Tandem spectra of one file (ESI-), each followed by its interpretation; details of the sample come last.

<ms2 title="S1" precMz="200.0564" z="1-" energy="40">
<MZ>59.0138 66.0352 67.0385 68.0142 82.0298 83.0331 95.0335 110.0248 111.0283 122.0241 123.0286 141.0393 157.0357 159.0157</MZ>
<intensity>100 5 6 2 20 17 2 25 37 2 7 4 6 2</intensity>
<annotation>"C2H3O2-" "C4H4N-" "" "" "C4H4NO-" "" "" "C5H4NO2-" "" "" "" "" "" ""</annotation>
</ms2>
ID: Tentative composition C8H10NO5-. Confidence 0.78. tR 82 s.

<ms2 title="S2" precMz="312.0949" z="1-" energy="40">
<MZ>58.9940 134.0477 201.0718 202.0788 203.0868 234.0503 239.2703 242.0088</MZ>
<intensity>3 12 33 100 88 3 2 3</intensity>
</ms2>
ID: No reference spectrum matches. Formula candidates: C17H12F2N3O- (76% of fragment height). By mass alone: 134.0477 C5H4N5-. tR 73 s.

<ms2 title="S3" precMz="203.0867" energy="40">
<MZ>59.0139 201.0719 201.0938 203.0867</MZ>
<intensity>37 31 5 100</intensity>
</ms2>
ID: The ion is C16H11-. Possibly formed in the source. tR 68 s.

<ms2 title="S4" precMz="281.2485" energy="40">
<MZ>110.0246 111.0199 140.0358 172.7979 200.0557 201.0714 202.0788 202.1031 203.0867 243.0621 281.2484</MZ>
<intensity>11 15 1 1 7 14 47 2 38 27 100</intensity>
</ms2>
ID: The ion is C18H33O2-. Some main peaks are unassigned, so the spectrum may be mixed. The spectrum may be mixed. tR 81 s.

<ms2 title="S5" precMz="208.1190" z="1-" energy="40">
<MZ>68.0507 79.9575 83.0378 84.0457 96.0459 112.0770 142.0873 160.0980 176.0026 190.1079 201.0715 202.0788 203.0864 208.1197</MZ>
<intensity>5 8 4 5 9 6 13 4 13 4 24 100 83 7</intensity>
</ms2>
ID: Tentative composition C8H18NO5-. Some main peaks are unassigned, so the spectrum may be mixed. tR 65 s.

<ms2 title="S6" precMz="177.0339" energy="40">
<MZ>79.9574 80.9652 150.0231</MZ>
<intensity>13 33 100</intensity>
<annotation>"" "HO3S-" "C4H8NO3S-"</annotation>
</ms2>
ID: Tentative composition C5H9N2O3S-. Confidence 0.60. tR 83 s.

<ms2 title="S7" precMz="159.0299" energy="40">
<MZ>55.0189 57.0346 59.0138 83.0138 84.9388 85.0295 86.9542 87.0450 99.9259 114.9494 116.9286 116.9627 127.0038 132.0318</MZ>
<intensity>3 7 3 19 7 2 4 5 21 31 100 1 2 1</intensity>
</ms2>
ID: Likely formula C6H8O5 ([M-H]-, ion C6H7O5-). Some main peaks are unassigned, so the spectrum may be mixed. The spectrum may be mixed. tR 65 s.

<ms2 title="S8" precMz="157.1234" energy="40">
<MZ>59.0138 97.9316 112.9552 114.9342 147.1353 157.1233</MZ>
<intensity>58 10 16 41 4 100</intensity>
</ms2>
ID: Likely formula C9H18O2 ([M-H]-, ion C9H17O2-). tR 74 s.

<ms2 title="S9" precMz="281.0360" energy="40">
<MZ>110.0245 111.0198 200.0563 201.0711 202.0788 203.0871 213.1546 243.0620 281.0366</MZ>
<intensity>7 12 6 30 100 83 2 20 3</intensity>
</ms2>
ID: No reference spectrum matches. Formula: undetermined. By mass alone: 111.0198 C4H3N2O2-, 110.0245 C5H4NO2-. The spectrum may be mixed. tR 80 s.

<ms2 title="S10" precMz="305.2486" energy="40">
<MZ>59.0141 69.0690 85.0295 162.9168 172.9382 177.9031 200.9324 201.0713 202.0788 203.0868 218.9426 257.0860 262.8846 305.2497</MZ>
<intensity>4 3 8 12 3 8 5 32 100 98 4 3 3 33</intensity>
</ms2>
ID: Likely formula C20H34O2 ([M-H]-, ion C20H33O2-). Some main peaks are unassigned, so the spectrum may be mixed. The spectrum may be mixed. tR 78 s.

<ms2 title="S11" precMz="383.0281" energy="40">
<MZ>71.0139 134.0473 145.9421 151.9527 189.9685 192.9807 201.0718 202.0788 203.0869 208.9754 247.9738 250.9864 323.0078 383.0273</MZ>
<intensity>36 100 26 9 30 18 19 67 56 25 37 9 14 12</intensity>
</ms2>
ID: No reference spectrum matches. Formula: undetermined. Precursor loses C2H4O2 to 323.0078. By mass alone: 134.0473 C5H4N5-, 71.0139 C3H3O2-. tR 71 s.

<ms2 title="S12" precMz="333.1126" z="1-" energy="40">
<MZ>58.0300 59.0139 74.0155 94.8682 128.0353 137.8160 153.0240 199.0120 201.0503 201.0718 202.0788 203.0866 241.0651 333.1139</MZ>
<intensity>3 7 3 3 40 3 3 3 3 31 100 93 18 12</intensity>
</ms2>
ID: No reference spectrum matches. Formula candidates: C13H21N2O6S- (72% of fragment height). The first would be C13H22N2O6S as [M-H]-. If C13H21N2O6S-: peaks explained: 241.0651 C10H13N2O3S-, 128.0353 C5H6NO3-, 59.0139 C2H3O2-. tR 74 s.

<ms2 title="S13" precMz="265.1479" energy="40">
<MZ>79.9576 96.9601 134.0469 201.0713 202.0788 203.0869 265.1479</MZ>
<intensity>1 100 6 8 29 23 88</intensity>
<annotation>"" "HO4S-" "" "" "" "" "C12H25O4S- precursor"</annotation>
</ms2>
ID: Likely Dodecyl sulfate, CCCCCCCCCCCCOS(=O)(=O)O or a close isomer (C12H26O4S, [M-H]-). Likely class: Organic sulfuric acids and derivatives. Confidence 0.84. tR 73 s.
Candidates for C12H26O4S [M-H]-, with the chance of each: Dodecyl sulfate, CCCCCCCCCCCCOS(=O)(=O)O (0.84) | something else (0.16)

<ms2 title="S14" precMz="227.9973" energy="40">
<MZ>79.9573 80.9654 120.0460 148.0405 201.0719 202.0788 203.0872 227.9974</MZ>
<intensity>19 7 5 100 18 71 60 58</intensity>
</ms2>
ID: Likely formula C8H7NO5S ([M-H]-, ion C8H6NO5S-). tR 70 s.

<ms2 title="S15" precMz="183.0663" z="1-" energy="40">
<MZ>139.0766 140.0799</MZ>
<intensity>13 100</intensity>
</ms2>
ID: The ion is C9H11O4-. Some main peaks are unassigned, so the spectrum may be mixed. tR 70 s.

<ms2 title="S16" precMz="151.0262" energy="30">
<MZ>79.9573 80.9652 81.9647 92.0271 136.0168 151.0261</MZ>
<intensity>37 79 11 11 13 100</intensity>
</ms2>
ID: Likely formula C4H9NO3S ([M-H]-, ion C4H8NO3S-). What was isolated is the M+1 isotope of that ion. Confidence 0.92. tR 82 s.

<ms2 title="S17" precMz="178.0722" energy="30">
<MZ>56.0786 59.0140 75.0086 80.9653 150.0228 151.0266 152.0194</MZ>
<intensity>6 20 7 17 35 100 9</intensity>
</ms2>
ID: The ion is C6H12NO5-. Some main peaks are unassigned, so the spectrum may be mixed. The spectrum may be mixed. tR 82 s.

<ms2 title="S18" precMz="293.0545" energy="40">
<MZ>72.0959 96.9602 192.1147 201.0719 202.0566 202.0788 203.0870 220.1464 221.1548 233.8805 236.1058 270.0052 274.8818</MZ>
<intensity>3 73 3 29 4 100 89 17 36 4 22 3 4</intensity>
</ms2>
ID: Tentative composition C10H14ClN2O6-. The call may need more than this one scan. Some main peaks are unassigned, so the spectrum may be mixed. The spectrum may be mixed. tR 62 s.

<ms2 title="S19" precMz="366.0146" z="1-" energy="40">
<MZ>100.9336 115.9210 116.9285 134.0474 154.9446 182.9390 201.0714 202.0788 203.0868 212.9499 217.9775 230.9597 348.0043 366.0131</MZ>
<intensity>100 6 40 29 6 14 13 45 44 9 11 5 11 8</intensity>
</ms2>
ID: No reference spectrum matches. Formula: undetermined. Precursor loses H2O to 348.0043. By mass alone: 134.0474 C5H4N5-. tR 70 s.

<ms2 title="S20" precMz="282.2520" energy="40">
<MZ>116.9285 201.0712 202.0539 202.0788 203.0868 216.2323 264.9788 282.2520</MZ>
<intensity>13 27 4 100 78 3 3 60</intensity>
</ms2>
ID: The ion is C18H33O2-. What was isolated is the M+1 isotope of that ion. tR 71 s.

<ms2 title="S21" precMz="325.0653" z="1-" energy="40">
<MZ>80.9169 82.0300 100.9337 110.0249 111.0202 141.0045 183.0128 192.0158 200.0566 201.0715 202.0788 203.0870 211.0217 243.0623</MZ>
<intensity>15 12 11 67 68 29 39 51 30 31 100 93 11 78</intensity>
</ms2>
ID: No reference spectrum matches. Formula: undetermined. By mass alone: 111.0202 C4H3N2O2-, 110.0249 C5H4NO2-, 82.0300 C4H4NO-. The spectrum may be mixed. tR 82 s.

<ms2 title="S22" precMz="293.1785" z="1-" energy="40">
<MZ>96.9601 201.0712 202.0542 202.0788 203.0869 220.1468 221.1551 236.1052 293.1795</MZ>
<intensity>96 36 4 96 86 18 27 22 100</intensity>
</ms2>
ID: Reads as copper adduct ion (CuC14H32NO-). Confidence 0.62. tR 74 s.

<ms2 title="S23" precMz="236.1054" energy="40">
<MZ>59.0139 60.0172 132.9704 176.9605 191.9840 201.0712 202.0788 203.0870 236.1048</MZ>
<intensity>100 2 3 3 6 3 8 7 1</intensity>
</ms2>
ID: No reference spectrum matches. Formula candidates: C9H19NO4P- (41% of fragment height). By mass alone: 59.0139 C2H3O2-. The spectrum may be mixed. tR 66 s.

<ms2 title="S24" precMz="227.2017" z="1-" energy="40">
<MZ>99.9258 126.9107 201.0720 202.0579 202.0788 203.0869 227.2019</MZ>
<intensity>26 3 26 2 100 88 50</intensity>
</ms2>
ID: The ion is C14H27O2-. Some main peaks are unassigned, so the spectrum may be mixed. tR 79 s.

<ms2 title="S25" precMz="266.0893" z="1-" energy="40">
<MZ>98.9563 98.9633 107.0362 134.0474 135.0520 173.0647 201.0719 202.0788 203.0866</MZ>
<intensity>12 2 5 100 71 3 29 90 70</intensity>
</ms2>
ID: [M-H]- of C10H13N5O4; best candidate, uncertain: Adenosine, Nc1ncnc2c1ncn2C1OC(CO)C(O)C1O. Some main peaks are unassigned, so the spectrum may be mixed. tR 71 s.

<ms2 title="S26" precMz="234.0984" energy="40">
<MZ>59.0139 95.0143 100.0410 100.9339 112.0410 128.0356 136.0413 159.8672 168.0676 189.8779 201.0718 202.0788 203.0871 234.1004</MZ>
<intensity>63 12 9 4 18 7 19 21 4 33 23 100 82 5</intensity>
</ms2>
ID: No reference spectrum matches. Formula: undetermined. By mass alone: 128.0356 C5H6NO3-, 100.0410 C4H6NO2-, 59.0139 C2H3O2-. tR 77 s.

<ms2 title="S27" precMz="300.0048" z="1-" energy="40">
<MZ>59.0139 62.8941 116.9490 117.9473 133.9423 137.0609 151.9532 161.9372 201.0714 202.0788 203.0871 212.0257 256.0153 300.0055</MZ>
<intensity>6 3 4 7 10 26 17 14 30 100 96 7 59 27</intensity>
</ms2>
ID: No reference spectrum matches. Formula: undetermined. Precursor loses CO2 to 256.0153. By mass alone: 59.0139 C2H3O2-. tR 66 s.

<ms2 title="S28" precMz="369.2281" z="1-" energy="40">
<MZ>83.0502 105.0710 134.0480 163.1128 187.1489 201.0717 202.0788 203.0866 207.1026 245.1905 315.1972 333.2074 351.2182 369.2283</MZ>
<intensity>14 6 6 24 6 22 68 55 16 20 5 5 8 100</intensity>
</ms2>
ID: The ion is C20H33O6-. tR 72 s.

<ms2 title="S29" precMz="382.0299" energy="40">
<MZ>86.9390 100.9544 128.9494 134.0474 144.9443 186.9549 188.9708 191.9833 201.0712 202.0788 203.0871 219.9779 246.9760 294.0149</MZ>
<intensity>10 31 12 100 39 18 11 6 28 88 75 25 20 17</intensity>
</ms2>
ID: Reads as copper adduct ion (CuC11H20O9Na-). Confidence 0.60. tR 71 s.

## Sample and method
MS platform: Thermo Orbitrap Exploris 120
Run details: run type: pooled QC; chromatography: HILIC; Premier ZHILIC column (2.1 × 100 mm, 1.7 μm); material: Colon
Project: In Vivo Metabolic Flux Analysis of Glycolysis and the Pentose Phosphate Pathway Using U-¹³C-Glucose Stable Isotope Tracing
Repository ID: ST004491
